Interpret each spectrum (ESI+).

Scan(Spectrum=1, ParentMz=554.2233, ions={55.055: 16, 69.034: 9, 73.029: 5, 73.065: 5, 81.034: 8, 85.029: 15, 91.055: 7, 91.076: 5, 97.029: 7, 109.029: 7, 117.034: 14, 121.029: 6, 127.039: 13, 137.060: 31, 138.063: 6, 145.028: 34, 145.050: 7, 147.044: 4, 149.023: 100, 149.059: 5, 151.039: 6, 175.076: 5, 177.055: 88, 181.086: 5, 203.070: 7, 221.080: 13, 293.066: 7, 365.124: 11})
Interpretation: Likely formula C26H32O12 ([M+NH4]+, ion C26H36NO12+). Estimated probability 0.90. Collision energy 27.5.
Assigned peaks: 55.055 C4H7+; 69.034 C4H5O+; 73.029 C3H5O2+; 73.065 C4H9O+; 81.034 C5H5O+; 85.029 C4H5O2+; 91.055 C7H7+; 91.076 C4H11O2+; 97.029 C5H5O2+; 109.029 C6H5O2+; 117.034 C8H5O+; 121.029 C7H5O2+; 127.039 C6H7O3+; 137.060 C8H9O2+; 145.028 C9H5O2+; 145.050 C6H9O4+; 147.044 C9H7O2+; 149.023 C8H5O3+; 149.059 C9H9O2+; 151.039 C8H7O3+; 175.076 C11H11O2+; 177.055 C10H9O3+; 181.086 C10H13O3+; 203.070 C12H11O3+; 221.080 C12H13O4+; 293.066 C14H13O7+; 365.124 C18H21O8+

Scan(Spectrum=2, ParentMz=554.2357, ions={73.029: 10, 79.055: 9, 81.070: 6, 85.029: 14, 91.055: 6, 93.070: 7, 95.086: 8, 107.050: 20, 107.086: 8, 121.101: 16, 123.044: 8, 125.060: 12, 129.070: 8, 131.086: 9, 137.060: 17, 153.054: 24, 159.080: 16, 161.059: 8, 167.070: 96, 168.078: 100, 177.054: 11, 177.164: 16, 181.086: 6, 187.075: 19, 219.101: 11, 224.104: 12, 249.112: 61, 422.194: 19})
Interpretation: Precursor loses C5H8O4 to 422.194. By mass alone: 153.054 C8H9O3+, 131.086 C10H11+, 129.070 C10H9+, 125.060 C7H9O2+, 123.044 C7H7O2+, 121.101 C9H13+, 107.086 C8H11+, 107.050 C7H7O+, 95.086 C7H11+, 93.070 C7H9+, 91.055 C7H7+, 85.029 C4H5O2+, 81.070 C6H9+, 79.055 C6H7+. Formula candidates: C28H37NNaO9+ (93% of fragment height). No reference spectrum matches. Collision energy 27.5.

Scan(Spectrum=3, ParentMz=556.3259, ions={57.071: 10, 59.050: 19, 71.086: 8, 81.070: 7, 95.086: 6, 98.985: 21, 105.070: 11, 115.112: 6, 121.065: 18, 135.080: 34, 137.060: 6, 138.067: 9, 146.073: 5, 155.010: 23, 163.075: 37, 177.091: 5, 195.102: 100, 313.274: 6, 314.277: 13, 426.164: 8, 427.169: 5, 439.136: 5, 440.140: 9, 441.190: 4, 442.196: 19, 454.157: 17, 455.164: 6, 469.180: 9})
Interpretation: Ion formula probably C32H46NO7+. Estimated probability 0.59. Collision energy 27.5.
Assigned peaks: 57.071 C4H9+; 59.050 C3H7O+; 71.086 C5H11+; 81.070 C6H9+; 95.086 C7H11+; 105.070 C8H9+; 115.112 C7H15O+; 121.065 C8H9O+; 135.080 C9H11O+; 137.060 C8H9O2+; 163.075 C10H11O2+; 177.091 C11H13O2+; 195.102 C11H15O3+; 313.274 C19H37O3+; 441.190 C25H29O7+

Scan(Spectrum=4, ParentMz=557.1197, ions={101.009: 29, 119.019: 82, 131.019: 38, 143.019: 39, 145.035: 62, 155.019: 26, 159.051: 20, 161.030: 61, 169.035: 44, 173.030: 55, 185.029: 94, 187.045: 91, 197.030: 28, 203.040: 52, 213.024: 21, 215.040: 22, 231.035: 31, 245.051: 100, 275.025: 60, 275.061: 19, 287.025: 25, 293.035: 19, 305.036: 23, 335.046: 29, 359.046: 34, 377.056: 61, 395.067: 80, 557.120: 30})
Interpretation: Precursor loses C6H10O5 to 395.067, C6H12O6 to 377.056. No confident formula. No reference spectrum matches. Collision energy 27.5.

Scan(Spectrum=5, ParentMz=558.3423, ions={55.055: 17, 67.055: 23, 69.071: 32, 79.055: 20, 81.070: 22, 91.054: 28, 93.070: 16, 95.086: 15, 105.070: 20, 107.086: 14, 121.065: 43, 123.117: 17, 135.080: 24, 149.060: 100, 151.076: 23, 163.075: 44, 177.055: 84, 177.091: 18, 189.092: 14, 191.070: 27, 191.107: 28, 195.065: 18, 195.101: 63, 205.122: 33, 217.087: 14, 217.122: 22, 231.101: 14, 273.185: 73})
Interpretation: Formula candidates: C32H48NO7+ (91% of fragment height). Under C32H48NO7+: main product ions: 273.185 C18H25O2+, 231.101 C14H15O3+, 217.122 C14H17O2+, 217.087 C13H13O3+, 205.122 C13H17O2+, 195.101 C11H15O3+, 195.065 C10H11O4+, 191.107 C12H15O2+, 191.070 C11H11O3+, 189.092 C12H13O2+, 177.091 C11H13O2+, 177.055 C10H9O3+, 163.075 C10H11O2+, 151.076 C9H11O2+, 149.060 C9H9O2+, 135.080 C9H11O+, 123.117 C9H15+, 121.065 C8H9O+, 107.086 C8H11+, 105.070 C8H9+, 95.086 C7H11+, 93.070 C7H9+, 91.054 C7H7+, 81.070 C6H9+, 79.055 C6H7+, 69.071 C5H9+, 67.055 C5H7+, 55.055 C4H7+. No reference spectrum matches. Collision energy 27.5.

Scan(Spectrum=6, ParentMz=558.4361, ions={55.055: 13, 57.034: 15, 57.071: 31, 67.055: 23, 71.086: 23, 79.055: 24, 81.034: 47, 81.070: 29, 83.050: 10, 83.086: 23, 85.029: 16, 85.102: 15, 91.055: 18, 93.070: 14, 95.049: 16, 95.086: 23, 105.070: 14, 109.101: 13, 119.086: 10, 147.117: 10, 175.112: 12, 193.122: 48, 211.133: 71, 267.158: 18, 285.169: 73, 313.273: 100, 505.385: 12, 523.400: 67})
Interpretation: Ion formula probably C31H60NO7+. Collision energy 27.5.
Assigned peaks: 55.055 C4H7+; 57.034 C3H5O+; 57.071 C4H9+; 67.055 C5H7+; 71.086 C5H11+; 79.055 C6H7+; 81.034 C5H5O+; 81.070 C6H9+; 83.050 C5H7O+; 83.086 C6H11+; 85.029 C4H5O2+; 85.102 C6H13+; 91.055 C7H7+; 93.070 C7H9+; 95.049 C6H7O+; 95.086 C7H11+; 105.070 C8H9+; 109.101 C8H13+; 119.086 C9H11+; 147.117 C11H15+; 175.112 C12H15O+; 193.122 C12H17O2+; 211.133 C12H19O3+; 285.169 C15H25O5+; 313.273 C19H37O3+; 523.400 C31H55O6+ (H2O + NH3 lost)

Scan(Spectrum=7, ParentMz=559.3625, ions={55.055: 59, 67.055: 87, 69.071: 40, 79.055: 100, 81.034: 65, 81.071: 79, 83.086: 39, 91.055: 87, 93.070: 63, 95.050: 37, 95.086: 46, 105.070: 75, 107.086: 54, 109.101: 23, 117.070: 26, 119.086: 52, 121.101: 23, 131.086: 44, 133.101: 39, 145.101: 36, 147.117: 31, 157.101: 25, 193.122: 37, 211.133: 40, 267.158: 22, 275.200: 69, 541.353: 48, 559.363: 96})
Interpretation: Ion formula probably C33H51O7+. Estimated probability 0.81. Collision energy 27.5.
Assigned peaks: 55.055 C4H7+; 67.055 C5H7+; 69.071 C5H9+; 79.055 C6H7+; 81.034 C5H5O+; 81.071 C6H9+; 83.086 C6H11+; 91.055 C7H7+; 93.070 C7H9+; 95.050 C6H7O+; 95.086 C7H11+; 105.070 C8H9+; 107.086 C8H11+; 109.101 C8H13+; 117.070 C9H9+; 119.086 C9H11+; 121.101 C9H13+; 131.086 C10H11+; 133.101 C10H13+; 145.101 C11H13+; 147.117 C11H15+; 157.101 C12H13+; 193.122 C12H17O2+; 211.133 C12H19O3+; 267.158 C15H23O4+; 275.200 C18H27O2+; 541.353 C33H49O6+ (H2O lost); 559.363 C33H51O7+ precursor

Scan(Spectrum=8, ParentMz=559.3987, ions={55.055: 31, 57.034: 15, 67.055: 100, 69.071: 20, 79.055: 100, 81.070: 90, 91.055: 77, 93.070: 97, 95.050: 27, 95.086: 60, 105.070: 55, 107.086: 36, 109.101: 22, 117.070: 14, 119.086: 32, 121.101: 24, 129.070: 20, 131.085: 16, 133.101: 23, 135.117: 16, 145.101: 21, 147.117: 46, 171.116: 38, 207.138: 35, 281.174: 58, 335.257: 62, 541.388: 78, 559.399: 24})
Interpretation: Ion formula probably C34H55O6+. Estimated probability 0.81. Collision energy 27.5.
Assigned peaks: 55.055 C4H7+; 57.034 C3H5O+; 67.055 C5H7+; 69.071 C5H9+; 79.055 C6H7+; 81.070 C6H9+; 91.055 C7H7+; 93.070 C7H9+; 95.050 C6H7O+; 95.086 C7H11+; 105.070 C8H9+; 107.086 C8H11+; 109.101 C8H13+; 117.070 C9H9+; 119.086 C9H11+; 121.101 C9H13+; 129.070 C10H9+; 131.085 C10H11+; 133.101 C10H13+; 135.117 C10H15+; 145.101 C11H13+; 147.117 C11H15+; 171.116 C13H15+; 207.138 C13H19O2+; 281.174 C16H25O4+; 335.257 C21H35O3+; 541.388 C34H53O5+ (H2O lost); 559.399 C34H55O6+ precursor

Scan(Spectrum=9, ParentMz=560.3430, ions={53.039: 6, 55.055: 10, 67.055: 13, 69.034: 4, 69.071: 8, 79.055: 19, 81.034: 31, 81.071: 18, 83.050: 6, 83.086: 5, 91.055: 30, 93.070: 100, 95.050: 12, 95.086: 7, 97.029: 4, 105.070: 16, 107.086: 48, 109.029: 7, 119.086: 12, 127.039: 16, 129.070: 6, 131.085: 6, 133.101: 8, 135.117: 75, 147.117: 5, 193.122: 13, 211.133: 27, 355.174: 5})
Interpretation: Ion formula probably C28H50NO10+. Estimated probability 0.83. Collision energy 27.5.
Assigned peaks: 53.039 C4H5+; 55.055 C4H7+; 67.055 C5H7+; 69.034 C4H5O+; 69.071 C5H9+; 79.055 C6H7+; 81.034 C5H5O+; 81.071 C6H9+; 83.050 C5H7O+; 83.086 C6H11+; 91.055 C7H7+; 93.070 C7H9+; 95.050 C6H7O+; 95.086 C7H11+; 97.029 C5H5O2+; 105.070 C8H9+; 107.086 C8H11+; 109.029 C6H5O2+; 119.086 C9H11+; 127.039 C6H7O3+; 129.070 C10H9+; 131.085 C10H11+; 133.101 C10H13+; 135.117 C10H15+; 147.117 C11H15+; 193.122 C12H17O2+; 211.133 C12H19O3+

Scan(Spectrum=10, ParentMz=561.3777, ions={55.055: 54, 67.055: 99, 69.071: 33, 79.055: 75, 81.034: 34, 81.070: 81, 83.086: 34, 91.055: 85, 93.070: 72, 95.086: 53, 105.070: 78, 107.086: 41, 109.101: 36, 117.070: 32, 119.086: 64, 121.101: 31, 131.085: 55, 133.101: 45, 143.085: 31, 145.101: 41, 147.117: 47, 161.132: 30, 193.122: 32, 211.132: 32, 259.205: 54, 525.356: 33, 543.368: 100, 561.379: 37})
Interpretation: Likely formula C33H52O7 ([M+H]+, ion C33H53O7+). Estimated probability 0.76. Collision energy 27.5.
Assigned peaks: 55.055 C4H7+; 67.055 C5H7+; 69.071 C5H9+; 79.055 C6H7+; 81.034 C5H5O+; 81.070 C6H9+; 83.086 C6H11+; 91.055 C7H7+; 93.070 C7H9+; 95.086 C7H11+; 105.070 C8H9+; 107.086 C8H11+; 109.101 C8H13+; 117.070 C9H9+; 119.086 C9H11+; 121.101 C9H13+; 131.085 C10H11+; 133.101 C10H13+; 143.085 C11H11+; 145.101 C11H13+; 147.117 C11H15+; 161.132 C12H17+; 193.122 C12H17O2+; 211.132 C12H19O3+; 259.205 C18H27O+; 543.368 C33H51O6+ (H2O lost); 561.379 C33H53O7+ precursor

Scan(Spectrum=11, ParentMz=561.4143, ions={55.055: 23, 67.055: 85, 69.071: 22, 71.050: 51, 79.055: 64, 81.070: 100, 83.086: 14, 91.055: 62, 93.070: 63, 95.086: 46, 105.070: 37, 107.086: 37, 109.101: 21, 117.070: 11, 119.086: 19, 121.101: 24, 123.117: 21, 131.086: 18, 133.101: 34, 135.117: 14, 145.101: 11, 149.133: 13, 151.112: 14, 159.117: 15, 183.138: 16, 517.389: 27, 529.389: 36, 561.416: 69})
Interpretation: Ion formula probably C34H57O6+. Estimated probability 0.59. Collision energy 27.5.
Assigned peaks: 55.055 C4H7+; 67.055 C5H7+; 69.071 C5H9+; 71.050 C4H7O+; 79.055 C6H7+; 81.070 C6H9+; 83.086 C6H11+; 91.055 C7H7+; 93.070 C7H9+; 95.086 C7H11+; 105.070 C8H9+; 107.086 C8H11+; 109.101 C8H13+; 117.070 C9H9+; 119.086 C9H11+; 121.101 C9H13+; 123.117 C9H15+; 131.086 C10H11+; 133.101 C10H13+; 135.117 C10H15+; 145.101 C11H13+; 149.133 C11H17+; 151.112 C10H15O+; 159.117 C12H15+; 183.138 C11H19O2+; 517.389 C32H53O5+ (C2H4O lost); 529.389 C33H53O5+ (CH4O lost); 561.416 C34H57O6+ precursor

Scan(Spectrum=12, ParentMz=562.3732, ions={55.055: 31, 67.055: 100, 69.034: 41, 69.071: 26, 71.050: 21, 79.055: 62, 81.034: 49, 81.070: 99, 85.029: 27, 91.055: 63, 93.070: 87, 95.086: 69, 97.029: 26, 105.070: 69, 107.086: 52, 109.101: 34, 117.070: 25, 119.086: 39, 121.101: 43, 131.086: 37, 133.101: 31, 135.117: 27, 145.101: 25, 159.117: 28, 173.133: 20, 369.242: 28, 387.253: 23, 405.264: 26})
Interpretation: Ion formula probably C32H52NO7+. Estimated probability 0.63. Collision energy 27.5.
Assigned peaks: 55.055 C4H7+; 67.055 C5H7+; 69.034 C4H5O+; 69.071 C5H9+; 71.050 C4H7O+; 79.055 C6H7+; 81.034 C5H5O+; 81.070 C6H9+; 85.029 C4H5O2+; 91.055 C7H7+; 93.070 C7H9+; 95.086 C7H11+; 97.029 C5H5O2+; 105.070 C8H9+; 107.086 C8H11+; 109.101 C8H13+; 117.070 C9H9+; 119.086 C9H11+; 121.101 C9H13+; 131.086 C10H11+; 133.101 C10H13+; 135.117 C10H15+; 145.101 C11H13+; 159.117 C12H15+; 173.133 C13H17+; 369.242 C24H33O3+; 387.253 C24H35O4+; 405.264 C24H37O5+

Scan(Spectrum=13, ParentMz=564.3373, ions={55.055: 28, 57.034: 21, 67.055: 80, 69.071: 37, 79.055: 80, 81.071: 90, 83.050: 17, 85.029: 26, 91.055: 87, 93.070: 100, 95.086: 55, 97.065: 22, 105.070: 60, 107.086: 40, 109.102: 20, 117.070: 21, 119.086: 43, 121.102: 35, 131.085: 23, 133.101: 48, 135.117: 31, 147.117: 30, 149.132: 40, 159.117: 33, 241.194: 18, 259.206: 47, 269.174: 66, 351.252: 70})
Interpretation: Likely formula C27H46O11 ([M+NH4]+, ion C27H50NO11+). Estimated probability 0.76. Collision energy 27.5.
Assigned peaks: 55.055 C4H7+; 57.034 C3H5O+; 67.055 C5H7+; 69.071 C5H9+; 79.055 C6H7+; 81.071 C6H9+; 83.050 C5H7O+; 85.029 C4H5O2+; 91.055 C7H7+; 93.070 C7H9+; 95.086 C7H11+; 97.065 C6H9O+; 105.070 C8H9+; 107.086 C8H11+; 109.102 C8H13+; 117.070 C9H9+; 119.086 C9H11+; 121.102 C9H13+; 131.085 C10H11+; 133.101 C10H13+; 135.117 C10H15+; 147.117 C11H15+; 149.132 C11H17+; 159.117 C12H15+; 259.206 C18H27O+; 269.174 C15H25O4+; 351.252 C21H35O4+

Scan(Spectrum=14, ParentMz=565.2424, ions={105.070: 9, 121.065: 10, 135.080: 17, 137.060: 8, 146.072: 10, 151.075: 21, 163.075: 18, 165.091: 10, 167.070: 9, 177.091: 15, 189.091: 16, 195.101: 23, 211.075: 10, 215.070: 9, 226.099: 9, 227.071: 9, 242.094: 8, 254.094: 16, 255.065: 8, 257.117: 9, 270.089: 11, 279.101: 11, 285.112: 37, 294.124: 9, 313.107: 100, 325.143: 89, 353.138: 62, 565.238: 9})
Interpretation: Formula candidates: C32H37O9+ (100% of fragment height). Top candidate: [M+H]+ of C32H36O9. Under C32H37O9+: fragments: 353.138 C21H21O5+, 325.143 C20H21O4+, 313.107 C18H17O5+, 285.112 C17H17O4+, 279.101 C18H15O3+, 257.117 C16H17O3+, 255.065 C15H11O4+, 227.071 C14H11O3+, 215.070 C13H11O3+, 211.075 C14H11O2+, 195.101 C11H15O3+, 189.091 C12H13O2+, 177.091 C11H13O2+, 167.070 C9H11O3+, 165.091 C10H13O2+, 163.075 C10H11O2+, 151.075 C9H11O2+, 137.060 C8H9O2+, 135.080 C9H11O+, 121.065 C8H9O+, 105.070 C8H9+. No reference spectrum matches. Collision energy 27.5.

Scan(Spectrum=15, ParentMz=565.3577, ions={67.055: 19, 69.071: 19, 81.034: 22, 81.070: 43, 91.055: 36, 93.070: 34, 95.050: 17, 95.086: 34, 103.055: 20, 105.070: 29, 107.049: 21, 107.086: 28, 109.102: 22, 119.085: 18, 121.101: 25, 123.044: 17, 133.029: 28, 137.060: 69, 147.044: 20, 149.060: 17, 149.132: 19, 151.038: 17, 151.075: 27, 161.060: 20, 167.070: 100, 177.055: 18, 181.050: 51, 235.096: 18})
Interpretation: By mass alone: 149.132 C11H17+, 123.044 C7H7O2+, 121.101 C9H13+, 119.085 C9H11+, 109.102 C8H13+, 107.086 C8H11+, 107.049 C7H7O+, 105.070 C8H9+, 103.055 C8H7+, 95.086 C7H11+, 95.050 C6H7O+, 93.070 C7H9+, 91.055 C7H7+, 81.070 C6H9+, 81.034 C5H5O+. No confident formula. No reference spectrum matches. Collision energy 27.5.

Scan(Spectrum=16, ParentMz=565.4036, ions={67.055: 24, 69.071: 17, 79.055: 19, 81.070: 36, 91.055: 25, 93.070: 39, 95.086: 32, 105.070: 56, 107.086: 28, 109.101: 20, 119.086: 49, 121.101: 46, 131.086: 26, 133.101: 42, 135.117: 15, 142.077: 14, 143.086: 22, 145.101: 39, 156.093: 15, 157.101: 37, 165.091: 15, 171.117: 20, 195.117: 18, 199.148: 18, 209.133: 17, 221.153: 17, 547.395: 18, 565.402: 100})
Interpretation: Ion formula probably C40H53O2+. This spectrum alone may not be enough to confirm it. Estimated probability 0.53. Collision energy 27.5.
Ranked candidates for C40H52O2 [M+H]+: Canthaxanthin (Euglenanone), CC(C=CC=C(C)C=CC1=C(C)C(=O)CCC1(C)C)=CC=CC=C(C)C=CC=C(C)C=CC1=C(C)C(=O)CCC1(C)C (0.14); CC(C=CC=C(C)C=CC1=CC(=O)C(C)CC1(C)C)=CC=CC=C(C)C=CC=C(C)C=CC1=C(C)C(=O)CCC1(C)C (0.03); not listed (0.83)
Assigned peaks: 67.055 C5H7+; 69.071 C5H9+; 79.055 C6H7+; 81.070 C6H9+; 91.055 C7H7+; 93.070 C7H9+; 95.086 C7H11+; 105.070 C8H9+; 107.086 C8H11+; 109.101 C8H13+; 119.086 C9H11+; 121.101 C9H13+; 131.086 C10H11+; 133.101 C10H13+; 135.117 C10H15+; 142.077 C11H10+•; 143.086 C11H11+; 145.101 C11H13+; 156.093 C12H12+•; 157.101 C12H13+; 165.091 C10H13O2+; 171.117 C13H15+; 195.117 C15H15+; 199.148 C15H19+; 209.133 C16H17+; 221.153 C14H21O2+; 547.395 C40H51O+ (H2O lost); 565.402 C40H53O2+ precursor

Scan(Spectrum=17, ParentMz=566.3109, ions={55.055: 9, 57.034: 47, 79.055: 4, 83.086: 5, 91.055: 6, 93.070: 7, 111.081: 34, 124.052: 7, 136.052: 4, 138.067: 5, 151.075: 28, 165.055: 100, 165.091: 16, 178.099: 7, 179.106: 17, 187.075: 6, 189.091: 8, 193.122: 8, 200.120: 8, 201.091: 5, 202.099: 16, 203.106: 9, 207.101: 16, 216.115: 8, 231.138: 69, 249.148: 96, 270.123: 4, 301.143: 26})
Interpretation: Formula candidates: C33H44NO7+ (86% of fragment height). Under C33H44NO7+: assigned ions: 301.143 C18H21O4+, 249.148 C15H21O3+, 231.138 C15H19O2+, 207.101 C12H15O3+, 203.106 C13H15O2+, 201.091 C13H13O2+, 193.122 C12H17O2+, 189.091 C12H13O2+, 187.075 C12H11O2+, 179.106 C11H15O2+, 165.091 C10H13O2+, 165.055 C9H9O3+, 151.075 C9H11O2+, 111.081 C7H11O+, 93.070 C7H9+, 91.055 C7H7+, 83.086 C6H11+, 79.055 C6H7+, 57.034 C3H5O+, 55.055 C4H7+. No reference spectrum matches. Collision energy 27.5.

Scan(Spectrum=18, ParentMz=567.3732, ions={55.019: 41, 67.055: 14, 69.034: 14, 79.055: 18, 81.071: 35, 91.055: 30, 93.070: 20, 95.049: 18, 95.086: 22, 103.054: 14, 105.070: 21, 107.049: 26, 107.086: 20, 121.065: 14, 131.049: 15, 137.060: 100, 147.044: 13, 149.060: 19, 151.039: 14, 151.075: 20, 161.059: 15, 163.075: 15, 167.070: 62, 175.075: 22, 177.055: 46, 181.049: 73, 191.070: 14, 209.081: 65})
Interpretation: By mass alone: 121.065 C8H9O+, 107.086 C8H11+, 107.049 C7H7O+, 105.070 C8H9+, 103.054 C8H7+, 95.086 C7H11+, 95.049 C6H7O+, 93.070 C7H9+, 91.055 C7H7+. No confident formula. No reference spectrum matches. Collision energy 27.5.

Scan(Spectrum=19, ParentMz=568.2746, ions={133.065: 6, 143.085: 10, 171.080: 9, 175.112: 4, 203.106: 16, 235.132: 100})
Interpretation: Ion formula probably C28H42NO11+. Estimated probability 0.51. Collision energy 27.5.
Assigned peaks: 133.065 C9H9O+; 143.085 C11H11+; 171.080 C12H11O+; 175.112 C12H15O+; 203.106 C13H15O2+; 235.132 C14H19O3+

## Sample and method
Study organism: Cinnamomum camphora
MS platform: Q Exactive
Study: Reference metabolome of Cinnamomum camphora, several tissues, redundant spectra removed
